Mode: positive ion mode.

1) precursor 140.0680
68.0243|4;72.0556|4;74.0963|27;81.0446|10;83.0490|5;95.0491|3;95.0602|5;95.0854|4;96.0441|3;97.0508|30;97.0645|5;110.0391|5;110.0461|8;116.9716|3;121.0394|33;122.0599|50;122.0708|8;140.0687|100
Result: Best ion formula, uncertain: C5H11NNaO2+. May be an in-source fragment. tR 15 s.

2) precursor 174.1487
59.0493|2 = C3H7O+;60.0558|11;70.0651|12 = C4H8N+;72.0807|2 = C4H10N+;81.0699|1 = C6H9+ (C3H11NO2 lost);96.0807|1 = C6H10N+ (C3H10O2 lost);98.0963|10 = C6H12N+ (C3H8O2 lost);112.0868|1;114.0913|2 = C6H12NO+ (C3H8O lost);116.0705|10 = C5H10NO2+ (C4H10 lost);116.1068|5 = C6H14NO+ (C3H6O lost);130.0973|4;138.1275|1 = C9H16N+ (2 H2O lost);156.1381|17 = C9H18NO+ (H2O lost);157.1086|1;157.1416|1;158.0922|4;174.1487|100 = C9H20NO2+ (precursor)
Result: The ion is C9H20NO2+. Confidence 1.00. tR 17 s.
Candidates, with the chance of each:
  Triisopropanolamine, CC(O)CN(CC(C)O)CC(C)O as [M+H-H2O]+ (30%)
  1-(2,6-dimethylmorpholin-4-yl)propan-2-ol, CC(O)CN1CC(C)OC(C)C1 as [M+H]+ (15%)
  something else (55%)

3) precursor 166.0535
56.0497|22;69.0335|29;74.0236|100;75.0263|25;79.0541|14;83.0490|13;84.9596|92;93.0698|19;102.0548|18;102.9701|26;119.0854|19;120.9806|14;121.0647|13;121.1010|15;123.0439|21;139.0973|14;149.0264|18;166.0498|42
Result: [M+H]+ of C5H11NO3S; a weak lead is Methionine sulfoxide, C[S+]([O-])CCC(N)C(=O)O or something close to it. tR 18 s.

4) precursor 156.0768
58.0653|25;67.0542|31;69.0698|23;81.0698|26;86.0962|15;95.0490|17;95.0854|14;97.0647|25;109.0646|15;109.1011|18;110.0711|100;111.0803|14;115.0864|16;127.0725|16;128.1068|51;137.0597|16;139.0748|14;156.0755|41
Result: C6H10N3O2+; most likely C6H9N3O2 as [M+H]+. No structure assigned. tR 19 s.

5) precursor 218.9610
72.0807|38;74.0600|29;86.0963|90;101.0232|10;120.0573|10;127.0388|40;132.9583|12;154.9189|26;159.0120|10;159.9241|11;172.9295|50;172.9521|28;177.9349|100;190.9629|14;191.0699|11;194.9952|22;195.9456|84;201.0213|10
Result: Reads as iron adduct ion (FeC5H8N2O2Cl+). Confidence 0.89. tR 20 s.

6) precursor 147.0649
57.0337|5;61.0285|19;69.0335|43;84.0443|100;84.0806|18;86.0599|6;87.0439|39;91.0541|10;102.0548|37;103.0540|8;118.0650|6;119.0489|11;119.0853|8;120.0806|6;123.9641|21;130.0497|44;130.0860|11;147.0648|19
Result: Neutral losses: C2H4O2 to 87.0439. Small ions: 102.0548 C4H8NO2+, 87.0439 C4H7O2+, 86.0599 C4H8NO+, 84.0806 C5H10N+, 84.0443 C4H6NO+, 69.0335 C4H5O+, 61.0285 C2H5O2+, 57.0337 C3H5O+. Commonly read as 84.0806 (lysine or pipecolate immonium), 84.0443 (glutamate or glutamine fragment), though other structures fit. No formula scored well. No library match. tR 21 s.

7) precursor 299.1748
107.0490|49 = C7H7O+;108.0522|2;133.0647|7 = C9H9O+;148.0755|3 = C9H10NO+;150.0912|7 = C9H12NO+;162.0910|2 = C10H12NO+;176.1068|3 = C11H14NO+;179.1179|2 = C10H15N2O+;193.1336|2 = C11H17N2O+;299.1749|100 = C18H23N2O2+ (precursor)
Result: Best ion formula, uncertain: C18H23N2O2+. Confidence 0.84. tR 22 s.

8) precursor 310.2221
98.0964|10 = C6H12N+;116.1071|4 = C6H14NO+;136.0618|10;136.0757|10 = C8H10NO+;156.1381|24 = C9H18NO+;173.1366|8;174.1487|100 = C9H20NO2+;175.1519|6;265.1064|7;293.2106|6;310.2219|59 = C14H32NO6+ (precursor)
Result: Best ion formula, uncertain: C14H32NO6+. Confidence 0.90. tR 22 s.

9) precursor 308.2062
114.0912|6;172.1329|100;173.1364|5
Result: Small ions: 172.1329 C9H18NO2+, 114.0912 C6H12NO+. Tentative formulas, best first: C14H30NO6+ 0.75. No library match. tR 25 s.

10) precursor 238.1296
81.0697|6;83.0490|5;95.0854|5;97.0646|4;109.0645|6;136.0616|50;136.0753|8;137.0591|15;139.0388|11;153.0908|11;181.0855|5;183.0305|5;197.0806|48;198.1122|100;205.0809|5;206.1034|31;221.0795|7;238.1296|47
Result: The ion is C10H16N5O2+. This scan alone may not settle the call. tR 26 s.

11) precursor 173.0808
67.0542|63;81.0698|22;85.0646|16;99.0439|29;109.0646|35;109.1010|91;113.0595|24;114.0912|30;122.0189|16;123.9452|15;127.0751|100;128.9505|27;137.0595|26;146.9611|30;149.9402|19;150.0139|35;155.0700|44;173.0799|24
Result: Neutral losses: H2O to 155.0700, 2 H2O to 137.0595, CH2O2 to 127.0751, CH2O2 + H2O to 109.0646. Small ions: 155.0700 C8H11O3+, 127.0751 C7H11O2+, 113.0595 C6H9O2+, 109.0646 C7H9O+, 99.0439 C5H7O2+, 85.0646 C5H9O+, 81.0698 C6H9+, 67.0542 C5H7+. No formula scored well. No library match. tR 28 s.

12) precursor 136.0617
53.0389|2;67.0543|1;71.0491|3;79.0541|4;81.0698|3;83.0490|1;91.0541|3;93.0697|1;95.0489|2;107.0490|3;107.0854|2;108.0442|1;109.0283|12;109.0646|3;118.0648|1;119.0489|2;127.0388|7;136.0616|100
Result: Best ion formula, uncertain: C5H6N5+. tR 28 s.

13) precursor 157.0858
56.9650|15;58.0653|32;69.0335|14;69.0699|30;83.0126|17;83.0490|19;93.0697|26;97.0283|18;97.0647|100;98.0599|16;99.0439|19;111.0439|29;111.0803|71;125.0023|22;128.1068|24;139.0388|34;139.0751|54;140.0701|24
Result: Neutral losses: H2O to 139.0751, CH2O2 to 111.0803, C2H6O to 111.0439, C2H4O2 to 97.0647. Small ions: 111.0803 C7H11O+, 111.0439 C6H7O2+, 99.0439 C5H7O2+, 98.0599 C5H8NO+, 97.0647 C6H9O+, 97.0283 C5H5O2+, 93.0697 C7H9+, 83.0490 C5H7O+, 83.0126 C4H3O2+, 69.0699 C5H9+, 69.0335 C4H5O+. No formula scored well. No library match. tR 29 s.

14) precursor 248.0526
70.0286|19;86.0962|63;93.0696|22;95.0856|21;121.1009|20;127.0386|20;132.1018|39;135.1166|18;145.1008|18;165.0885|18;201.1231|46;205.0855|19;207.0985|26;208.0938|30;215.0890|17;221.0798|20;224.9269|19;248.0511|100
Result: Best ion formula, uncertain: C10H11NNaO5+. Another ion of the same compound would help confirm this. tR 37 s.

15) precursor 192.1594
56.9650|8;98.0963|16 = C6H12N+ (C3H10O3 lost);108.0442|5;116.0016|4;116.1068|8 = C6H14NO+ (C3H8O2 lost);123.0440|9;133.0645|5;133.1009|6;146.0595|5;151.0391|6;156.1380|16 = C9H18NO+ (2 H2O lost);165.0909|5;174.0546|63;174.1486|62 = C9H20NO2+ (H2O lost);175.0579|6;175.0747|5;175.1508|5;192.1591|100 = C9H22NO3+ (precursor)
Result: The ion is C9H22NO3+. Confidence 0.99. tR 45 s.

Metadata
Species named by the depositors: Alternaria
Acquired on: Q Exactive
Study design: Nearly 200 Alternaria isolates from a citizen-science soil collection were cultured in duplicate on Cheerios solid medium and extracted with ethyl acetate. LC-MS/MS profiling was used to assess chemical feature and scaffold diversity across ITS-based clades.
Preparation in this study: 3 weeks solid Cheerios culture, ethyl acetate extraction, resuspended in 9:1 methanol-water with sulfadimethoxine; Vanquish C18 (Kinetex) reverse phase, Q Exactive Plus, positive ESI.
Material: fungal culture extract
Extract: ethyl acetate
Time: 3 weeks
Method: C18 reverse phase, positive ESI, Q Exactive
Dataset: Chemical and Genetic Fungal Diversity
